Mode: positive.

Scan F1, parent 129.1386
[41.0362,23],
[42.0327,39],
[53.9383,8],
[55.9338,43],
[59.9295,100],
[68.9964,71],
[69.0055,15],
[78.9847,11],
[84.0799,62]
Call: Ion formula C7H17N2+; adduct and structure open. This scan alone may not settle the call. Much of the strong signal is not assigned to this ion. tR 0.9 min.

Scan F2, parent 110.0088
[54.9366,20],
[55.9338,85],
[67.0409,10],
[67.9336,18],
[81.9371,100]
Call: Reads as inorganic or metal-containing ion. Confidence 0.80. tR 0.9 min.

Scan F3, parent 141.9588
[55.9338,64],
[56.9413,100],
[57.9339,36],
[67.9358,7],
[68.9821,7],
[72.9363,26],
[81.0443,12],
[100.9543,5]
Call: Reads as inorganic or metal-containing ion. Confidence 0.80. tR 0.9 min.

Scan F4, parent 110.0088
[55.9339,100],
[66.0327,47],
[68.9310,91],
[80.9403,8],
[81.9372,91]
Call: Reads as inorganic or metal-containing ion. Confidence 0.80. tR 0.9 min.

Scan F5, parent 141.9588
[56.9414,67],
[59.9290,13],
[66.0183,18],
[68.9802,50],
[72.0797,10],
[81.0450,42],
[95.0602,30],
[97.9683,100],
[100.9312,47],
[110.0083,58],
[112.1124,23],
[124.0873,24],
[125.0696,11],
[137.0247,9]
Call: Reads as inorganic or metal-containing ion. This scan alone may not settle the call. Confidence 0.78. tR 0.9 min.

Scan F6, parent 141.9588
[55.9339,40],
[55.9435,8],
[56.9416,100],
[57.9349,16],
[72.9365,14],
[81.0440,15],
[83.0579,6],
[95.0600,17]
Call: Reads as inorganic or metal-containing ion. Confidence 0.80. tR 0.9 min.

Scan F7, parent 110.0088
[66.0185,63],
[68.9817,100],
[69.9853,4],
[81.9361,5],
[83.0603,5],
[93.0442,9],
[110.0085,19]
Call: Best ion formula, uncertain: CH4NO5+. This scan alone may not settle the call. Much of the strong signal is not assigned to this ion. tR 0.9 min.

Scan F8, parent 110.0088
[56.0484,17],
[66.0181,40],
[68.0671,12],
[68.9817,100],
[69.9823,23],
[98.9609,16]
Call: Best ion formula, uncertain: CH4NO5+. Much of the strong signal is not assigned to this ion. tR 0.9 min.

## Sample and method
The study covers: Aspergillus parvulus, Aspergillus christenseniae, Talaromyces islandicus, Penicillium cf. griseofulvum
Mass spectrometer: 6545 Q-TOF LC/MS
Study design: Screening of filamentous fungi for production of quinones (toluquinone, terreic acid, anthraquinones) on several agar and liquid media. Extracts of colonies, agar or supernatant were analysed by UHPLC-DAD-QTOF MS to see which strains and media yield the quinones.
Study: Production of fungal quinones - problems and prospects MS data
